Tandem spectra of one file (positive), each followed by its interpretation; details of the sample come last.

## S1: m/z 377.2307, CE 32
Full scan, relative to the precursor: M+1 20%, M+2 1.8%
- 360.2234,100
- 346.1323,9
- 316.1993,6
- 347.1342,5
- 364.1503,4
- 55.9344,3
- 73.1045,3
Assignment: Ion formula C20H34NaO5+; adduct and structure open. This scan alone may not settle the call. Some main peaks are unassigned, so the spectrum may be mixed. Retention 12.2 min.

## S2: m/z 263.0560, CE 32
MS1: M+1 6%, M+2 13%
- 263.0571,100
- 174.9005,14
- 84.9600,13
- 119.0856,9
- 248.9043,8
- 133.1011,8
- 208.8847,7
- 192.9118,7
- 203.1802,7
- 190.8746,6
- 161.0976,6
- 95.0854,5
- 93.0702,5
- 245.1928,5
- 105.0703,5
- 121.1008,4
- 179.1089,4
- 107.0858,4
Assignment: Reads as inorganic or metal-containing ion. This scan alone may not settle the call. Retention 12.3 min.

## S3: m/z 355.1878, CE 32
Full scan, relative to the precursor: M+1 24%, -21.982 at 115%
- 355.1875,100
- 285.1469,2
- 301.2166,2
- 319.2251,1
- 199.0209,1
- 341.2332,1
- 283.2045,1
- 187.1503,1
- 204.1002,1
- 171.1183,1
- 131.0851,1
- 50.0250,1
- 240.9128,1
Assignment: Ion formula probably C20H28NaO4+. Retention 12.3 min.

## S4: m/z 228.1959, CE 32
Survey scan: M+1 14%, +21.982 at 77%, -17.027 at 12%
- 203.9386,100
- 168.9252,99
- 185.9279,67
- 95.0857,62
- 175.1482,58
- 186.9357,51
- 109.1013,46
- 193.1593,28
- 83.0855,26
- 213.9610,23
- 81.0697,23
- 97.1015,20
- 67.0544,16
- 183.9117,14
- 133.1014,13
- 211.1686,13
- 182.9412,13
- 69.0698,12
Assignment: Ion formula C13H26NO2+; adduct and structure open. Retention 12.3 min.

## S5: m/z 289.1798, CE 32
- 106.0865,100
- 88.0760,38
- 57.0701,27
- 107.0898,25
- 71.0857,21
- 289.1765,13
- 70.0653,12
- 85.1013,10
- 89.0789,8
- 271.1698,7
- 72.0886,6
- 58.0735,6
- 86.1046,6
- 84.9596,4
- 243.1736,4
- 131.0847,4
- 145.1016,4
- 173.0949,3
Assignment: Small ions: 88.0760 C4H10NO+, 85.1013 C6H13+, 71.0857 C5H11+, 70.0653 C4H8N+, 57.0701 C4H9+. No formula scored well. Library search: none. The spectrum may be mixed. Retention 12.3 min.

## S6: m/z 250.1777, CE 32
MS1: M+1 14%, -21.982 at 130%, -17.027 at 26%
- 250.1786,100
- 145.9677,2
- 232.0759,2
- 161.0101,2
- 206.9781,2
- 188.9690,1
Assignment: Ion formula C13H25NNaO2+; adduct and structure open. This ion alone may not settle the call. Retention 12.3 min.

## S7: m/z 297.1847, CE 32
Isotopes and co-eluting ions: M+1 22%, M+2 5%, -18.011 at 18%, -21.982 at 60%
- 297.1847,100 = precursor
- 283.0300,23
- 279.1746,21 = C20H23O+
- 213.1279,21 = C15H17O+
- 281.0491,13
- 261.1646,8 = C20H21+
- 199.1128,7 = C14H15O+
- 265.0193,7
- 253.8677,7
- 185.0960,7 = C13H13O+
- 183.1156,6
- 195.1169,6 = C15H15+
- 169.1008,6 = C13H13+
- 266.9969,6
- 81.0698,5 = C6H9+
- 201.1270,5 = C14H17O+
- 285.0450,5
- 129.0702,5 = C10H9+
Assignment: Ion formula C20H25O2+; adduct and structure open. Retention 12.3 min.

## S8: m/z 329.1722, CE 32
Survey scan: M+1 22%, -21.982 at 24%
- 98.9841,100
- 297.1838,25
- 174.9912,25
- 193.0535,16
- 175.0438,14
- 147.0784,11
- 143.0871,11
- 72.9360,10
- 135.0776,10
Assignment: Ranked ion formulas (unconfirmed): C18H26NaO4+ (score 0.23, explains 53%). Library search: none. Retention 12.3 min.

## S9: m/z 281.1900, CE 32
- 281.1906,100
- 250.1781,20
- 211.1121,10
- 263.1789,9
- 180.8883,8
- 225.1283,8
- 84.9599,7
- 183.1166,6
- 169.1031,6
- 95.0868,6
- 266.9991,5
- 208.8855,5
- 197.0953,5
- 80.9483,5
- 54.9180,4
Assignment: Ion formula C20H25O+; adduct and structure open. This scan alone may not settle the call. The spectrum may be mixed. Retention 12.3 min.

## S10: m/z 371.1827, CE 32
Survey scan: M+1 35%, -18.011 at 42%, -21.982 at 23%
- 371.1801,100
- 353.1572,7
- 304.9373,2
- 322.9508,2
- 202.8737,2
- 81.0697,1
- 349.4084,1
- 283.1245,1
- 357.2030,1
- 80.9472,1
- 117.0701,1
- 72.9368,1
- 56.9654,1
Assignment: Small ions: 117.0701 C9H9+, 81.0697 C6H9+. No formula scored well. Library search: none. Retention 12.3 min.

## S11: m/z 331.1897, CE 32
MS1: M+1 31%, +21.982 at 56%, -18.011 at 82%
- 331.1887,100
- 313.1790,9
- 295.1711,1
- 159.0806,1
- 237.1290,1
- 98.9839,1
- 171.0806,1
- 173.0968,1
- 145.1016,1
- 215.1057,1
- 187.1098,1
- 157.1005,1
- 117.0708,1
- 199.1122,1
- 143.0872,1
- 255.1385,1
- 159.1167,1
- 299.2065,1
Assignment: Precursor loses H2O to 313.1790. Ranked ion formulas (unconfirmed): C20H27O4+ (score 0.91, explains 55%). The first would be C20H26O4 as [M+H]+. If C20H27O4+: fragments: 313.1790 C20H25O3+, 255.1385 C17H19O2+, 199.1122 C14H15O+, 173.0968 C12H13O+, 171.0806 C12H11O+, 159.1167 C12H15+, 159.0806 C11H11O+, 157.1005 C12H13+, 145.1016 C11H13+, 117.0708 C9H9+. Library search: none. Retention 12.3 min.

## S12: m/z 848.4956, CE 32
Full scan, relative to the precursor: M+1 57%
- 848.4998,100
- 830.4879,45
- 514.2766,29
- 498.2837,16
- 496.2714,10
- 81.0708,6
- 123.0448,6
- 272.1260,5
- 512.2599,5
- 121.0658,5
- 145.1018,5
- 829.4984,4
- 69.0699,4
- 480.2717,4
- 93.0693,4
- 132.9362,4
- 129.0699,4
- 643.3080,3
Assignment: Precursor loses H2O to 830.4879. Small ions: 145.1018 C11H13+, 129.0699 C10H9+, 69.0699 C5H9+. No formula scored well. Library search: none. Retention 12.3 min.

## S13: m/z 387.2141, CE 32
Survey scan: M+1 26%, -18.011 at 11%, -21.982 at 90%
- 387.2153,100 = precursor
- 355.1877,48 = C20H28NaO4+
- 285.1462,7 = C16H22NaO3+
- 369.2133,3
- 323.2020,2
- 351.1954,2
- 373.1795,1
- 143.0857,1
- 91.0542,1
- 299.2041,1
- 107.0847,1
Assignment: Ion C21H32NaO5+, likely [M+Na]+ of C21H32O5; structure open. Retention 12.3 min.

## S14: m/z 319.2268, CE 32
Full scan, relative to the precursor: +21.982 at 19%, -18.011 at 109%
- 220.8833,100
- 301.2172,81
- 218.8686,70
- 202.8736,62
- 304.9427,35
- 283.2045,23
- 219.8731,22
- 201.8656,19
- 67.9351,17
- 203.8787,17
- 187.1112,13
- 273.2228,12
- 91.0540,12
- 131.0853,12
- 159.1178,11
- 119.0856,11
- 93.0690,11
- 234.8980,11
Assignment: Precursor loses H2O to 301.2172. Small ions: 131.0853 C10H11+, 119.0856 C9H11+, 91.0540 C7H7+. No formula scored well. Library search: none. Retention 12.3 min.

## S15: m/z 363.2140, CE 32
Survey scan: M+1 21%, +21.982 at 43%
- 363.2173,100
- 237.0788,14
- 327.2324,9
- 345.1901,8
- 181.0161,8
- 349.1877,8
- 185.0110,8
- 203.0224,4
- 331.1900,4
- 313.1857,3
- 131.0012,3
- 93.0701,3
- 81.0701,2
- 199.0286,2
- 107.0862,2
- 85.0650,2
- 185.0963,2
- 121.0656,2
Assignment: Small ions: 93.0701 C7H9+, 85.0650 C5H9O+, 81.0701 C6H9+. No formula scored well. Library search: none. Retention 12.3 min.

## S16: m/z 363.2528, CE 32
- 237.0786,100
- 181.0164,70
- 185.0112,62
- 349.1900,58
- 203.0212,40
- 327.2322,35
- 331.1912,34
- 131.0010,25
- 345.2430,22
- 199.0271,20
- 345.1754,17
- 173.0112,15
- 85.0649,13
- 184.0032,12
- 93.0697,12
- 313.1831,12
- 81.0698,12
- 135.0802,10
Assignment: Ion formula probably C22H35O4+. Some main peaks are unassigned, so the spectrum may be mixed. The spectrum may be mixed. Retention 12.3 min.

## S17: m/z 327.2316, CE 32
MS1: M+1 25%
- 327.2320,100 = precursor
- 98.9844,58
- 131.0856,25 = C10H11+
- 171.1177,17 = C13H15+
- 174.9927,16
- 145.1019,13 = C11H13+
- 81.0702,12 = C6H9+
- 143.0856,12 = C11H11+
- 177.0906,12 = C11H13O2+
- 105.0704,12 = C8H9+
- 129.0711,11
- 157.1028,11
- 185.1320,10 = C14H17+
- 119.0859,10 = C9H11+
- 299.2374,9 = C21H31O+
- 201.1284,9 = C14H17O+
- 273.1841,8 = C18H25O2+
- 67.0546,8 = C5H7+
Assignment: Ion formula C22H31O2+; adduct and structure open. Retention 12.3 min.

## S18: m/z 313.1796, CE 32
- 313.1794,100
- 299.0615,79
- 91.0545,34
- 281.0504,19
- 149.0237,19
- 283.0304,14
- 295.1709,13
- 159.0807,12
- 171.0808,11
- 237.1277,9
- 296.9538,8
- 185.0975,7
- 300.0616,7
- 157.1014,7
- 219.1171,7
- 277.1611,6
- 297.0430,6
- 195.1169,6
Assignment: Small ions: 157.1014 C12H13+, 91.0545 C7H7+. Possible markers: 91.0545 (benzyl or tropylium). No formula scored well. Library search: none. The spectrum may be mixed. Retention 12.3 min.

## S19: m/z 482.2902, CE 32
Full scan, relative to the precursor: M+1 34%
- 482.2905,100 = precursor
- 436.2845,8 = C28H38NO3+
- 440.2437,5 = C26H34NO5+
- 394.2399,2
- 464.2890,2
- 256.1357,2
- 120.0807,2 = C8H10N+
- 324.1935,2 = C18H28O5+•
- 418.2739,1 = C28H36NO2+
- 105.0700,1 = C8H9+
- 419.8470,1
- 370.1988,1
- 91.0543,1 = C7H7+
- 467.9048,1
- 125.0976,1
- 472.7843,1
- 282.1524,1
- 338.2127,1 = C22H28NO2+
Assignment: Ion formula C29H40NO5+; adduct and structure open. This scan alone may not settle the call. Retention 12.3 min.

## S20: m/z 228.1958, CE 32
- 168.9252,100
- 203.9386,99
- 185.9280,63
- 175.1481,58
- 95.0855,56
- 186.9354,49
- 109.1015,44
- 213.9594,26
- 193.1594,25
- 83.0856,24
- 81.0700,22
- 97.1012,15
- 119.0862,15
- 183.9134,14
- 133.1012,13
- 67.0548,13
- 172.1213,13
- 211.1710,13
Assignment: Ion formula C13H26NO2+; adduct and structure open. The spectrum may be mixed. Retention 12.3 min.

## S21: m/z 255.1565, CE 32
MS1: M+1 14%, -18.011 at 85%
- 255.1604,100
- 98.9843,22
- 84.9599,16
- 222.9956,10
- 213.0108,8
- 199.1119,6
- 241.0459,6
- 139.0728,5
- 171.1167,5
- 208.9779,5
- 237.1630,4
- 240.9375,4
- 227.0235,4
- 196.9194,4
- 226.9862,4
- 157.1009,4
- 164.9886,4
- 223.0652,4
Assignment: No formula scored well. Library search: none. Retention 12.3 min.

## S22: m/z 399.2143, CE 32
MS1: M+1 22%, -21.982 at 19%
- 399.2145,100 = precursor
- 381.2035,29 = C22H30NaO4+
- 379.1855,1
- 385.1323,1
- 84.0800,1
- 363.2534,1
- 367.1140,1
- 107.0864,1
- 291.7643,1
- 200.9288,1
- 381.0894,1
- 397.3188,1
Assignment: Ion formula probably C22H32NaO5+. Retention 12.3 min.
Ranked candidates for C22H32O5 [M+Na]+: CCC=CCC=CCC1C(=O)CC(O)C1C=CC(O)CC=CCCC(=O)O, p=11% | 4-D4t-NeuroP, CCC=CCC=CCC=CCC1C(=O)CC(O)C1C=CC(O)CCC(=O)O, p=9% | CCC=CCC1C(=O)CC(O)C1C=CC(O)CC=CCC=CCCC(=O)O, p=5% | CCC=CCC1C(O)CC(=O)C1C=CC(O)CC=CCC=CCCC(=O)O, p=4% | not listed, p=71%

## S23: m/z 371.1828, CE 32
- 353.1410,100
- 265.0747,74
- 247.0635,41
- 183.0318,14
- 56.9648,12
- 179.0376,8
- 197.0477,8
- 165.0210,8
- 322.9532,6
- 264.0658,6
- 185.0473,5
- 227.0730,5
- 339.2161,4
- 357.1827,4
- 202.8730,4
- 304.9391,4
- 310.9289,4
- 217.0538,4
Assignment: Ion formula probably C20H28NaO5+. This ion alone may not settle the call. The spectrum may be mixed. Retention 12.3 min.

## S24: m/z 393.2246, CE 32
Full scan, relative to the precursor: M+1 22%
- 393.2246,100 = precursor
- 331.2242,88 = C19H32NaO3+
- 349.2323,4
Assignment: Ion formula probably C20H34NaO6+. Retention 12.3 min.

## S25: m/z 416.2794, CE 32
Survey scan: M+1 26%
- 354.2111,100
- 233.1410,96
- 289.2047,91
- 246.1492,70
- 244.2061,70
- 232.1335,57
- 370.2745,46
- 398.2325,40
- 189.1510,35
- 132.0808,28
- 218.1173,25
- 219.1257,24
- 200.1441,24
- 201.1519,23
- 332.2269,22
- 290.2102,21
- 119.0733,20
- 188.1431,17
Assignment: Precursor loses CH2O2 to 370.2745. Small ions: 132.0808 C9H10N+. No formula scored well. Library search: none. Retention 12.4 min.

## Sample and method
Sample origin: Homo sapiens
Mass spectrometer: Thermo Q Exactive HF-X Orbitrap
Birth outcome: Not-live birth
Material: seminal plasma
Clinical group: low semen quality
Sample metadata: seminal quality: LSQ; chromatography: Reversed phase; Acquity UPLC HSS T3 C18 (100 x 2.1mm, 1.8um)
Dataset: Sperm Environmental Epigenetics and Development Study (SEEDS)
